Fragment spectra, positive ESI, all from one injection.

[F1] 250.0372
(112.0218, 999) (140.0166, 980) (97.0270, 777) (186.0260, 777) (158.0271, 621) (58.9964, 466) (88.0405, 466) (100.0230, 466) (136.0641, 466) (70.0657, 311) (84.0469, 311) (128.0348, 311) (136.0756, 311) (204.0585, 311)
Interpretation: Best ion formula, uncertain: C8H12NO6S+. Estimated probability 0.80. Retention 8.0 min.
Annotated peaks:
  m/z 70.0657 C4H8N+ (C4H4O6S lost)
  m/z 88.0405 C3H6NO2+ (C5H6O4S lost)
  m/z 97.0270 C5H5O2+ (C3H7NO4S lost)
  m/z 112.0218 C5H6NS+ (C3H6O6 lost)
  m/z 128.0348 C5H6NO3+ (C3H6O3S lost)
  m/z 136.0756 C8H10NO+ (H2O5S lost)
  m/z 140.0166 C6H6NOS+ (C2H6O5 lost)
  m/z 158.0271 C6H8NO2S+ (C2H4O4 lost)

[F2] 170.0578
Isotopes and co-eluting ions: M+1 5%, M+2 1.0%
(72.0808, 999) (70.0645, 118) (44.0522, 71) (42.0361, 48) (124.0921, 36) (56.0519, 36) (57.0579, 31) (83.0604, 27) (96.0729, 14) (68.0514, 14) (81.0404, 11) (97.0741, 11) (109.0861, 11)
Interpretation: [M+H]+ of C4H12NO4P, probably Demanyl phosphate, CN(C)CCOP(=O)(O)O. Estimated probability 0.78. Retention 8.0 min.
Annotated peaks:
  m/z 70.0645 C4H8N+ (H5O4P lost)
  m/z 72.0808 C4H10N+ from *CCN(C)C
Candidates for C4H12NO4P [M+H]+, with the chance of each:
  Demanyl phosphate, CN(C)CCOP(=O)(O)O (0.78)
  other (0.22)

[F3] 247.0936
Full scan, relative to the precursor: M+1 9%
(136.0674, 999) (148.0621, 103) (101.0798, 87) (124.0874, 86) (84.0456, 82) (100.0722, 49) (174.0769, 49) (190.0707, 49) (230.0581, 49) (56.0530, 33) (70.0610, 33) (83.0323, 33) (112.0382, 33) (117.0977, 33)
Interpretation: Best ion formula, uncertain: C10H11N6O2+. This scan alone may not settle the call. Much of the strong signal is not assigned to this ion. Retention 8.0 min.

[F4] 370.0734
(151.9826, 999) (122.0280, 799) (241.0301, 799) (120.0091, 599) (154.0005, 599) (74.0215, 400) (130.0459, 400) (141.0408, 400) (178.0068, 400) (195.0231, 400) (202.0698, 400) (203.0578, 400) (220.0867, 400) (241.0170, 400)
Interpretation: Best ion formula, uncertain: C11H20N3O7S2+. Estimated probability 0.82. Retention 8.0 min.
Annotated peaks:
  m/z 122.0280 C3H8NO2S+
  m/z 178.0068 C7H4N3OS+ (C4H16O6S lost)
  m/z 241.0170 C10H9O5S+ (CH11N3O2S lost)
  m/z 241.0301 C6H13N2O4S2+ (C5H7NO3 lost)

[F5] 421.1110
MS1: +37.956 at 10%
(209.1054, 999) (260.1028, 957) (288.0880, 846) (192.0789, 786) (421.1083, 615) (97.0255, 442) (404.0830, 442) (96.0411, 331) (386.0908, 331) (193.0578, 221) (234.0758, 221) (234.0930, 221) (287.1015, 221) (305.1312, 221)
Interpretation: Losses from the precursor: NH3 to 404.0830. Formula: undetermined. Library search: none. Retention 8.0 min.

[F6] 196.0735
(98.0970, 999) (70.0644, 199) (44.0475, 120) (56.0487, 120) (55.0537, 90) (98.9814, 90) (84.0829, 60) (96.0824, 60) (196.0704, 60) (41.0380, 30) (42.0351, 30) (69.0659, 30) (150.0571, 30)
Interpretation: C6H15NO4P+; most likely C6H14NO4P as [M+H]+. No structure assigned. Estimated probability 0.79. Retention 8.0 min.
Annotated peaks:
  m/z 55.0537 C4H7+ (C2H8NO4P lost)
  m/z 56.0487 C3H6N+ (C3H9O4P lost)
  m/z 70.0644 C4H8N+ (C2H7O4P lost)
  m/z 98.0970 C6H12N+ (H3PO4 lost)

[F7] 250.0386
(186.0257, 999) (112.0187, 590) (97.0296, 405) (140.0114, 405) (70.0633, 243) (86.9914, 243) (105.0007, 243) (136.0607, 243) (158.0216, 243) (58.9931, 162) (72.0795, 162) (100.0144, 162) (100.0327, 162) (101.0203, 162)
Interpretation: C8H12NO6S+; most likely C8H11NO6S as [M+H]+. No structure assigned. This scan alone may not settle the call. Estimated probability 0.75. The spectrum may be mixed. Retention 8.0 min.
Annotated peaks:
  m/z 72.0795 C4H10N+ (C4H2O6S lost)
  m/z 97.0296 C5H5O2+ (C3H7NO4S lost)
  m/z 105.0007 C3H5O2S+ (C5H7NO4 lost)
  m/z 136.0607 C4H10NO4+ (C4H2O2S lost)

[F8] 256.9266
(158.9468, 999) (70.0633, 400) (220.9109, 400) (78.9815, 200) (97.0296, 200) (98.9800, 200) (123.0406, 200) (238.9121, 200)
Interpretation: Likely inorganic or metal-containing ion. Estimated probability 0.80. Retention 8.0 min.

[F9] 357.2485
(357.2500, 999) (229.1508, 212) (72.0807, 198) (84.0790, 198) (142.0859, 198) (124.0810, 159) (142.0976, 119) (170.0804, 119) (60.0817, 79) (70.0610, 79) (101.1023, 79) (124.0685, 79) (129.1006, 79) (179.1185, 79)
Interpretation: C17H33N4O4+; most likely C17H32N4O4 as [M+H]+. No structure assigned. This spectrum alone may not be enough to confirm it. Estimated probability 0.70. Retention 8.0 min.
Annotated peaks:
  m/z 60.0817 C3H10N+
  m/z 72.0807 C4H10N+
  m/z 129.1006 C6H13N2O+
  m/z 142.0859 C7H12NO2+
  m/z 142.0976 C6H12N3O+
  m/z 170.0804 C8H12NO3+ (C9H21N3O lost)
  m/z 179.1185 C10H15N2O+ (C7H18N2O3 lost)
  m/z 357.2500 precursor

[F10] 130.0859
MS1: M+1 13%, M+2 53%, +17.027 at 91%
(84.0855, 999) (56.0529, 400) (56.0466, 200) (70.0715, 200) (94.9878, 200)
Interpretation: Best ion formula, uncertain: C6H12NO2+. Much of the strong signal is not assigned to this ion. Retention 8.0 min.

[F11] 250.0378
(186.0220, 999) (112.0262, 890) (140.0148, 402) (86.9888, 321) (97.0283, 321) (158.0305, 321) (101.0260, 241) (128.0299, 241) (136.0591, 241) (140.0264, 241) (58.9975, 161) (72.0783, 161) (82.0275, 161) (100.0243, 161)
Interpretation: C8H12NO6S+; most likely C8H11NO6S as [M+H]+. No structure assigned. Estimated probability 0.77. The spectrum may be mixed. Retention 8.0 min.
Annotated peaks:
  m/z 82.0275 C4H4NO+ (C4H8O5S lost)
  m/z 86.9888 C3H3OS+ (C5H9NO5 lost)
  m/z 97.0283 C5H5O2+ (C3H7NO4S lost)
  m/z 136.0591 C4H10NO4+ (C4H2O2S lost)
  m/z 140.0148 C6H6NOS+ (C2H6O5 lost)
  m/z 186.0220 C7H8NO3S+ (CH2O2 + H2O lost)
Candidates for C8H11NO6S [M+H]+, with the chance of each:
  O=C(O)CCC(=O)C(=O)NC(CS)C(=O)O (in silico) (0.07)
  O=C(CCC(=O)C(=O)O)NC(CS)C(=O)O (in silico) (0.04)
  other (0.89)

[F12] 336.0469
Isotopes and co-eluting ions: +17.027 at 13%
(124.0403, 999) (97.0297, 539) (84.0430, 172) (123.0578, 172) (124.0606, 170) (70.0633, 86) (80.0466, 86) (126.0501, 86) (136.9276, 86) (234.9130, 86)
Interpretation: [M+H]+ of C11H14NO9P, probably nicotinate mononucleotide, O=C([O-])c1ccc[n+](C2OC(COP(=O)(O)O)C(O)C2O)c1. Estimated probability 0.84. Retention 8.0 min.
Annotated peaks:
  m/z 84.0430 C4H6NO+
  m/z 97.0297 C5H5O2+
  m/z 124.0403 C6H6NO2+ from *[n+]1cccc(C(=O)[O-])c1
  m/z 124.0606 C3H10NO4+
Candidates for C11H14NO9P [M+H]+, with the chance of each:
  nicotinate mononucleotide, O=C([O-])c1ccc[n+](C2OC(COP(=O)(O)O)C(O)C2O)c1 (0.84)
  O=C(O)c1cccc[n+]1C1OC(COP(=O)([O-])O)C(O)C1O (0.05)
  O=C(OC1OC(COP(=O)(O)O)C(O)C1O)c1cccnc1 (0.05)
  other (0.06)

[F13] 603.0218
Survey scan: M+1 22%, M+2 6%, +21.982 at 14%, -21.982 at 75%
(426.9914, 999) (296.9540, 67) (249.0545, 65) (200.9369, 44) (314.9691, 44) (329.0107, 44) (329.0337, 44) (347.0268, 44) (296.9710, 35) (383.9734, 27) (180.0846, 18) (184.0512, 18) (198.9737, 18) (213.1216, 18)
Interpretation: [M+Na]+ of C15H22N2O18P2; a weak lead is Uridine 5'-diphosphoglucuronic acid, O=C(O)C1OC(OP(=O)(O)OP(=O)(O)OCC2OC(n3ccc(=O)[nH]c3=O)C(O)C2O)C(O)C(O)C1O or something close to it. Likely class: Pyrimidine nucleotides. Estimated probability 0.51. Retention 8.1 min.
Annotated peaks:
  m/z 426.9914 C9H14N2NaO12P2+ (C6H8O6 lost)
Candidates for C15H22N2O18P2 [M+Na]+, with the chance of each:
  Uridine 5'-diphosphoglucuronic acid, O=C(O)C1OC(OP(=O)(O)OP(=O)(O)OCC2OC(n3ccc(=O)[nH]c3=O)C(O)C2O)C(O)C(O)C1O (0.51)
  O=CC(O)C(O)C(O)C(O)C(=O)OP(=O)(OCC1OC(n2ccc(=O)[nH]c2=O)C(O)C1O)OP(=O)(O)O (0.05)
  O=C(OP(=O)(OCC1OC(n2ccc(=O)[nH]c2=O)C(O)C1O)OP(=O)(O)O)C1OC(O)C(O)C(O)C1O (0.04)
  O=C(OC1C(COP(=O)(O)OP(=O)(O)O)OC(n2ccc(=O)[nH]c2=O)C1O)C(=O)C(O)C(O)C(O)CO (0.04)
  O=C(O)C1OC(n2c(=O)ccn(C3OC(COP(=O)(O)OP(=O)(O)O)C(O)C3O)c2=O)C(O)C(O)C1O (in silico) (0.03)
  other (0.33)

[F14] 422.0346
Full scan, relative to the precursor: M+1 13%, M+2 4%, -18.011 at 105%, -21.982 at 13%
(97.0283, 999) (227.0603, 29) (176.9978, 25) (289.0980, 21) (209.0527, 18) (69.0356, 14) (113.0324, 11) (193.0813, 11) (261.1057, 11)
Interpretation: [M+NH4]+ of C9H14N2O12P2, probably Uridine 5'-diphosphate, O=c1ccn(C2OC(COP(=O)(O)OP(=O)(O)O)C(O)C2O)c(=O)[nH]1. Estimated probability 0.88. Retention 8.1 min.
Annotated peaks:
  m/z 97.0283 C5H5O2+
Candidates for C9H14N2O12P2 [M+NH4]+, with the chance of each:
  Uridine 5'-diphosphate, O=c1ccn(C2OC(COP(=O)(O)OP(=O)(O)O)C(O)C2O)c(=O)[nH]1 (0.88)
  other (0.12)

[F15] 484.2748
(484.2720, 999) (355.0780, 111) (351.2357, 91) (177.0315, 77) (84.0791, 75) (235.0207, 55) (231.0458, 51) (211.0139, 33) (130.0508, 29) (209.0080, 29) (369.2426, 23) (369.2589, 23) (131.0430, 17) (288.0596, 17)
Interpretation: Formula: undetermined. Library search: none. Retention 8.1 min.

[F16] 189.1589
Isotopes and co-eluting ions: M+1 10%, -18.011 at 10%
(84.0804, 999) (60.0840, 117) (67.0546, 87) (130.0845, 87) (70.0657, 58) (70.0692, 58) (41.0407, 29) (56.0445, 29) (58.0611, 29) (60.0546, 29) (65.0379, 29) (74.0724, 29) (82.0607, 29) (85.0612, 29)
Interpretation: The ion is C9H21N2O2+. This scan alone may not settle the call. Estimated probability 0.98. Retention 8.1 min.
Annotated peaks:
  m/z 67.0546 C5H7+ (C4H14N2O2 lost)
  m/z 70.0657 C4H8N+ (C5H13NO2 lost)
  m/z 84.0804 C5H10N+ (C4H11NO2 lost)

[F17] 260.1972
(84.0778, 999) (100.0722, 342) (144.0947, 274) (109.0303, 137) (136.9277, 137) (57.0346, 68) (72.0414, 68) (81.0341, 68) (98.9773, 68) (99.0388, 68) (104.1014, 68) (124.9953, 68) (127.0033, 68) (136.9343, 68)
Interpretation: The ion is C12H26N3O3+. This scan alone may not settle the call. Retention 8.1 min.

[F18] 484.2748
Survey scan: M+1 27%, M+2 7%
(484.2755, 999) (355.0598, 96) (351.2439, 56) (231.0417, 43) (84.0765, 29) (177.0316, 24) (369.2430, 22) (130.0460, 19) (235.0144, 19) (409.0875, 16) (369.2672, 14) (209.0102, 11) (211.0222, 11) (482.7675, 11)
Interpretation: Formula: undetermined. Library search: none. Retention 8.1 min.

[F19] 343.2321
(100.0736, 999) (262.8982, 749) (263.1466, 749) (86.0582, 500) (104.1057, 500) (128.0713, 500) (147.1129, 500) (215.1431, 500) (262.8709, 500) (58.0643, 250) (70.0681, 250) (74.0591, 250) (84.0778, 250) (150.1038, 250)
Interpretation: Small ions: 128.0713 C6H10NO2+, 104.1057 C5H14NO+, 74.0591 C3H8NO+, 58.0643 C3H8N+. Often a marker: 104.1057 (choline); isomers are possible. Formula: undetermined. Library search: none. The spectrum may be mixed. Retention 8.1 min.

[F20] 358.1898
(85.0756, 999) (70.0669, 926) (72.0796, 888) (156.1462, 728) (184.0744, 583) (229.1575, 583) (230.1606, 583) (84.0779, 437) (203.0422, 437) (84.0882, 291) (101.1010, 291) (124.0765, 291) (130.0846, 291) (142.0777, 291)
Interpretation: Small ions: 124.0765 C7H10NO+, 85.0756 C4H9N2+, 72.0796 C4H10N+. Formula: undetermined. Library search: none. The spectrum may be mixed. Retention 8.1 min.

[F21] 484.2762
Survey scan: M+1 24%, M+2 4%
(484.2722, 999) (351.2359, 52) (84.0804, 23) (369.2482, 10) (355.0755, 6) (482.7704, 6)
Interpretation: Small ions: 84.0804 C5H10N+. Often a marker: 84.0804 (lysine or pipecolate immonium); isomers are possible. Tentative formulas, best first: C21H42NO11+ 0.19. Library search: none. Retention 8.1 min.

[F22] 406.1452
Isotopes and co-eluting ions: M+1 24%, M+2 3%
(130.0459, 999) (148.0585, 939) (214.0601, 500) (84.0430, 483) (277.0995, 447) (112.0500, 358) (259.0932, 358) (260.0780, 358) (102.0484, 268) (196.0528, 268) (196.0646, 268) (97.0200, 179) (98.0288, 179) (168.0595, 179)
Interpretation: Best ion formula, uncertain: C15H24N3O10+. Retention 8.2 min.

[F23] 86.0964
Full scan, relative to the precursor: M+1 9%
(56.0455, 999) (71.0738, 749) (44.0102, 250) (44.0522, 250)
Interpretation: The ion is C5H12N+. This scan alone may not settle the call. Much of the strong signal is not assigned to this ion. Retention 8.2 min.

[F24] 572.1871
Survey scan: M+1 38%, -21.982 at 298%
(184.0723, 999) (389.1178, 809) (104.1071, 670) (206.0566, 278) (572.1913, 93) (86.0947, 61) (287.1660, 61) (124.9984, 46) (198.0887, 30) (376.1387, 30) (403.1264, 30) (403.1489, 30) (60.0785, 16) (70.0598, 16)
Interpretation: Small ions: 104.1071 C5H14NO+. Often a marker: 104.1071 (choline); isomers are possible. Tentative formulas, best first: C30H31NNaO9+ 0.13. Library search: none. Retention 8.2 min.

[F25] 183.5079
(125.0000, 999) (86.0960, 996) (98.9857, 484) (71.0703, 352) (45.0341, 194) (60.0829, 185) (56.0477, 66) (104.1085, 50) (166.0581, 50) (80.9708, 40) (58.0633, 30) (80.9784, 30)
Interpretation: Formula: undetermined. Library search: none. The spectrum may be mixed. Retention 8.2 min.

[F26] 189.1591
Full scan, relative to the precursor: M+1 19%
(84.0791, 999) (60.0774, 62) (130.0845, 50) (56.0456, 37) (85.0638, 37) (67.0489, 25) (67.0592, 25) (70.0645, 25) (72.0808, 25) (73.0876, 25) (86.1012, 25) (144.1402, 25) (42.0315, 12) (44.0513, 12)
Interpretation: The ion is C9H21N2O2+. This scan alone may not settle the call. Much of the strong signal is not assigned to this ion. Retention 8.2 min.

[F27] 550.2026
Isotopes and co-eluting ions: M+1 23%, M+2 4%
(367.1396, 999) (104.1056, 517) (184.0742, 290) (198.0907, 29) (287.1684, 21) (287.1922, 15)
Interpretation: Small ions: 104.1056 C5H14NO+. Often a marker: 104.1056 (choline); isomers are possible. Tentative formulas, best first: C23H37NO12P+ 0.37. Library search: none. Retention 8.2 min.

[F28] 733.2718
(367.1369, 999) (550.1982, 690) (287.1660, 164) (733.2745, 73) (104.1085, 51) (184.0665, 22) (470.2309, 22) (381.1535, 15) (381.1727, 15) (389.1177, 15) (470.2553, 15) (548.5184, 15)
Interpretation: The ion at 367.1369 would be the monomer if this is a proton-bound dimer. Tentative formulas, best first: C36H45O16+ 0.36. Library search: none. Retention 8.3 min.

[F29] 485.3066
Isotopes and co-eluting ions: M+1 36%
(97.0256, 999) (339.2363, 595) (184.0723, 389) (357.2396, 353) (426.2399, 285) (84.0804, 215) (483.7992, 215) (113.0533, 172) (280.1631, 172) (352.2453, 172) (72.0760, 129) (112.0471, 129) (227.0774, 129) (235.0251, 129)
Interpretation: Small ions: 84.0804 C5H10N+. Often a marker: 84.0804 (lysine or pipecolate immonium); isomers are possible. Tentative formulas, best first: C27H41N4O4+ 0.10. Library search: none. Retention 8.3 min.

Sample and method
Organism or sample type: Homo sapiens
Acquired on: ABI Sciex 6600 TripleTOF
Run details: material: Cultured cells; strain: PLC/PRF/5 (PLC) hepatocellular carcinoma cell line; genotype: circLARP2 knockout; chromatography: HILIC; ACQUITY UPLC BEH Amide (100 x 2.1mm,1.7um)
Title: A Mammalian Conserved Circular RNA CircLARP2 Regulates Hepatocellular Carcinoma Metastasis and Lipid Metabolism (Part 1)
